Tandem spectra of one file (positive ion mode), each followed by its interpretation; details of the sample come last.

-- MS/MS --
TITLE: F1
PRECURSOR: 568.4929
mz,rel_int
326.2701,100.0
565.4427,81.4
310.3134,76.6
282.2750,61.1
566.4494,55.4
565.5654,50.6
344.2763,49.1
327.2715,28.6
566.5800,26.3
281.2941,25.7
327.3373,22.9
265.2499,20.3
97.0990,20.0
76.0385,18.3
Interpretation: Ion formula probably C34H66NO5+. A better scan would help confirm this. Much of the strong signal is not assigned to this ion. tR 9.7 min.

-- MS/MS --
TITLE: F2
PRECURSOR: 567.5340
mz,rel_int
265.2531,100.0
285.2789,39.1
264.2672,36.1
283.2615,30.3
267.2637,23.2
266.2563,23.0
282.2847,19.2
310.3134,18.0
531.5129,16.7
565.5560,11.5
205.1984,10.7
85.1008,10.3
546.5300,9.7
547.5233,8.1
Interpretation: Composition C36H71O4+; not identified further. tR 9.9 min.

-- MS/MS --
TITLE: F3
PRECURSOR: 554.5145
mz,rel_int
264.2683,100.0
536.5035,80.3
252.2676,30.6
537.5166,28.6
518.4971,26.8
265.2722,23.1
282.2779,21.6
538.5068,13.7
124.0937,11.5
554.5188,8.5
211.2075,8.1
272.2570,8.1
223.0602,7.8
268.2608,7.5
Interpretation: Likely formula C34H67NO4 ([M+H]+, ion C34H68NO4+). A better scan would help confirm this. (p = 0.89). tR 9.5 min.
Fragment ions: m/z 252.2676 C17H34N+; m/z 264.2683 C18H34N+; m/z 272.2570 C16H34NO2+; m/z 282.2779 C18H36NO+; m/z 536.5035 C34H66NO3+ loss of H2O; m/z 554.5188 C34H68NO4+ (precursor)

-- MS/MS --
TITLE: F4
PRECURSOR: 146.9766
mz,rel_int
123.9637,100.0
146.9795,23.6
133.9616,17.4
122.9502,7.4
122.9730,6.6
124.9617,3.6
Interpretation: Likely inorganic or metal-containing ion. (p = 0.80). tR 10.3 min.

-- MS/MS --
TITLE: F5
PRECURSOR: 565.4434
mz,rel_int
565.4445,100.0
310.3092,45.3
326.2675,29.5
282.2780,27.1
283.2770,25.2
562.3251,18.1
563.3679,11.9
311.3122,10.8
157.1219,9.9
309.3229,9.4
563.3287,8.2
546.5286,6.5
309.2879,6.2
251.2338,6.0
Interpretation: Ion formula probably C32H62NaO6+. This ion alone may not settle the call. tR 9.7 min.

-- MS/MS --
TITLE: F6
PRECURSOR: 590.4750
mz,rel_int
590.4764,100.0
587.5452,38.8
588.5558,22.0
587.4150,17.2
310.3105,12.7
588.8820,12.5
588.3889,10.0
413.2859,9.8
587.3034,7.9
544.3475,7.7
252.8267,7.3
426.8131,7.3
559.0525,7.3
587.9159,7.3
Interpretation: Ion formula probably C36H64NO5+. A better scan would help confirm this. tR 9.8 min.

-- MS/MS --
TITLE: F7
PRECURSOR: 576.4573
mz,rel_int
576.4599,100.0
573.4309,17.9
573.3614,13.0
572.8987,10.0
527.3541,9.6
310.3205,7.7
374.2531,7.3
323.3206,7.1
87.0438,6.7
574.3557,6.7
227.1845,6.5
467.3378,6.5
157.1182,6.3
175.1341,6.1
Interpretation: Ion formula probably C33H63NNaO5+. This ion alone may not settle the call. tR 9.5 min.

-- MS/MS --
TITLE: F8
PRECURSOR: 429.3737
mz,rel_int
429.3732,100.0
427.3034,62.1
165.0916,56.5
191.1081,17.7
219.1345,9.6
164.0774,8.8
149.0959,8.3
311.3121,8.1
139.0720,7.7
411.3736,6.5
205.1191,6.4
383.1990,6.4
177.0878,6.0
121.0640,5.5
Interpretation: Composition C29H49O2+; not identified further. A better scan would help confirm this. tR 9.7 min.

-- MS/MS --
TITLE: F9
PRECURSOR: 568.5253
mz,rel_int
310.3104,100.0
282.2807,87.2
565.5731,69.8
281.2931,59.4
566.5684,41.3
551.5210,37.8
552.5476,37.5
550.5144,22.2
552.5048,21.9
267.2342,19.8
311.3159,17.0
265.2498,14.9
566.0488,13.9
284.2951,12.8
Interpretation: Precursor loses H2O to 550.5144. tR 9.6 min.

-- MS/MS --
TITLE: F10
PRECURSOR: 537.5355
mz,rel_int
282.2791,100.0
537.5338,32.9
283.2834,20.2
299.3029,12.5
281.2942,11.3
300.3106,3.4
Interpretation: Tentatively N-[2-(hexadecanoylamino)ethyl]hexadecanamide, CCCCCCCCCCCCCCCC(=O)NCCNC(=O)CCCCCCCCCCCCCCC or a related isomer (C34H68N2O2, [M+H]+). (p = 0.68). tR 10.4 min.
Fragment ions: m/z 281.2942 C18H37N2+; m/z 282.2791 C18H36NO+; m/z 537.5338 C34H69N2O2+ (precursor)
Candidates for C34H68N2O2 [M+H]+, with the chance of each: N-[2-(hexadecanoylamino)ethyl]hexadecanamide, CCCCCCCCCCCCCCCC(=O)NCCNC(=O)CCCCCCCCCCCCCCC: 0.68; not listed: 0.32

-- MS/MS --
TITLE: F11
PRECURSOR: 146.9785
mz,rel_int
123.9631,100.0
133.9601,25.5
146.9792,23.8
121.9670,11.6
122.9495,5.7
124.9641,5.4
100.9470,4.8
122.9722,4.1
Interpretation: Likely inorganic or metal-containing ion. (p = 0.80). tR 10.2 min.

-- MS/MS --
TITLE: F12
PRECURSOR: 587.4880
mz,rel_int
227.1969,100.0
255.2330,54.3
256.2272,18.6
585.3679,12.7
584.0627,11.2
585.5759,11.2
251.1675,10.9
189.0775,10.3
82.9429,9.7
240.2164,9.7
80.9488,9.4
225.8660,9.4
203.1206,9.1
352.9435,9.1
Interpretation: Ion formula probably C34H67O7+. A better scan would help confirm this. Much of the strong signal is not assigned to this ion. tR 9.6 min.

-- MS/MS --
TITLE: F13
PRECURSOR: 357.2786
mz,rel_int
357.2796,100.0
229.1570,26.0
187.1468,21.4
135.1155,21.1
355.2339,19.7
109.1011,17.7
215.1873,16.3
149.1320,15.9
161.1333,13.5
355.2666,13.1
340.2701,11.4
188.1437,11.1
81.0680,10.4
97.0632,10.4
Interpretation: Ion formula probably C24H37O2+. tR 10.2 min.

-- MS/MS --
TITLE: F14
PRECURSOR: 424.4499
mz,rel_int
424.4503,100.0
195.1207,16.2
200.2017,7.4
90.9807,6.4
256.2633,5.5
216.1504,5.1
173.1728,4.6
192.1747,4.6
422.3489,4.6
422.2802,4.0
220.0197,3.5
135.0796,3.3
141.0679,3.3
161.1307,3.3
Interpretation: Ion formula probably C28H58NO+. A better scan would help confirm this. tR 9.9 min.

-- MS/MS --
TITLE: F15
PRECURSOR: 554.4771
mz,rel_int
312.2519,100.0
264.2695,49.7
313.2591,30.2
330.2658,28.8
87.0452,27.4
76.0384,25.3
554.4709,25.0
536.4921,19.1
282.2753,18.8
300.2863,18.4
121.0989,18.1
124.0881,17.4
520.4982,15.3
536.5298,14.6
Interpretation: Likely formula C33H63NO5 ([M+H]+, ion C33H64NO5+). tR 9.5 min.

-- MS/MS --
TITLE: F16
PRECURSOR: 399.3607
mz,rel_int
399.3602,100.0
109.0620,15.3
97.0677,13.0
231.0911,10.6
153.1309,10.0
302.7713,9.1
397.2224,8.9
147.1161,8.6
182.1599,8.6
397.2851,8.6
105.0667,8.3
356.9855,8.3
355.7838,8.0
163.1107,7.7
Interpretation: Composition C28H47O+; not identified further. A better scan would help confirm this. tR 9.6 min.

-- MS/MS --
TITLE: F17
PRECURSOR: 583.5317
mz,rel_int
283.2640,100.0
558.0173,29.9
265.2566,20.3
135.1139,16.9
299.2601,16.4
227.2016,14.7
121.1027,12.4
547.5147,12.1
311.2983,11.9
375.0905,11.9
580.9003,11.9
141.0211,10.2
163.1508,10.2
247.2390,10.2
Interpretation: Composition C36H71O5+; not identified further. A better scan would help confirm this. tR 9.5 min.

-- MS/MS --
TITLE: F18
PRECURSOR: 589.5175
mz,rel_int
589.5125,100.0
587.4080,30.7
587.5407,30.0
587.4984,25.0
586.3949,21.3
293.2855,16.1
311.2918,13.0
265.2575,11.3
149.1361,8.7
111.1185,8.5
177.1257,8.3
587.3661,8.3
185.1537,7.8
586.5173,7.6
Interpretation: Ion formula probably C36H70NaO4+. This ion alone may not settle the call. tR 10.0 min.

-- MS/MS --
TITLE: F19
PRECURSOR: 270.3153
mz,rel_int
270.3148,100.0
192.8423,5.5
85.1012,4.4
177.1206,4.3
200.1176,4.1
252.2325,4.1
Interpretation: Composition C18H40N+; not identified further. tR 10.1 min.

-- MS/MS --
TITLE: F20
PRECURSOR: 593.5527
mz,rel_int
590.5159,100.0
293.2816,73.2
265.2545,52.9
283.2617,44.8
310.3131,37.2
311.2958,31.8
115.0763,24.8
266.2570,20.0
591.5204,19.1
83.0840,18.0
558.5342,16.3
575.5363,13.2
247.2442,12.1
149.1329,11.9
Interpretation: Not annotated. tR 10.0 min.

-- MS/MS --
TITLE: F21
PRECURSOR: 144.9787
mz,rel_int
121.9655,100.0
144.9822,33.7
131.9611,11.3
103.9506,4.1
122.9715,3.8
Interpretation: Likely inorganic or metal-containing ion. (p = 0.80). tR 10.2 min.

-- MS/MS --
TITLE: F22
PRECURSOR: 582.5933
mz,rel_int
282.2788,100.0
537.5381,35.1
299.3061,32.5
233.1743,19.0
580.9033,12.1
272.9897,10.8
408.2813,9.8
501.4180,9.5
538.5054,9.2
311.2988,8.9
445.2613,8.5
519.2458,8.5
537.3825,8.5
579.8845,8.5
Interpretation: Ion formula probably C36H76N3O2+. A better scan would help confirm this. tR 10.4 min.

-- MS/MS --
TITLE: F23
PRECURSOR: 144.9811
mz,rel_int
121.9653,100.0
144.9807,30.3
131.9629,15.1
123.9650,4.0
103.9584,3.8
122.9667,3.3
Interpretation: Likely inorganic or metal-containing ion. (p = 0.80). tR 10.1 min.

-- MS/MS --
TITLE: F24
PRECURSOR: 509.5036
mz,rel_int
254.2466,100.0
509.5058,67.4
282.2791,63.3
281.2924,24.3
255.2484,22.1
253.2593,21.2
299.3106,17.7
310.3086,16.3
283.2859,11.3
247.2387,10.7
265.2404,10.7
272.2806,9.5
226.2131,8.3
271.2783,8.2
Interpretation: Ranked ion formulas (unconfirmed): C32H65N2O2+ (36% of fragment height). tR 9.7 min.

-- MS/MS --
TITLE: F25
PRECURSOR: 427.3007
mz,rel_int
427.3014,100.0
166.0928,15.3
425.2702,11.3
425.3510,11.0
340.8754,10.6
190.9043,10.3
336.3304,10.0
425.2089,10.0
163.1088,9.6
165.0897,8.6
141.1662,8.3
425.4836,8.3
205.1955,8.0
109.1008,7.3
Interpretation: Ion formula probably C22H44NaO6+. A better scan would help confirm this. tR 9.8 min.

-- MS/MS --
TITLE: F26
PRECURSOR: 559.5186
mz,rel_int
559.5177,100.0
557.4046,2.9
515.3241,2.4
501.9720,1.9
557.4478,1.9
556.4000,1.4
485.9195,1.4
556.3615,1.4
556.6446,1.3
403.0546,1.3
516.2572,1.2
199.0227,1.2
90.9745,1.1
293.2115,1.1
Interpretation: Ion formula probably C34H68N2NaO2+. This ion alone may not settle the call. tR 10.4 min.

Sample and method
Species: Homo sapiens
Acquired on: maXis
Study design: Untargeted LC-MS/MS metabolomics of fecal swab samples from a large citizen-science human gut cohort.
Material: feces
Extract: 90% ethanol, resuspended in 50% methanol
Clinical group: unhealthy (not otherwise specified)
Study: AmericanGut3K dataset
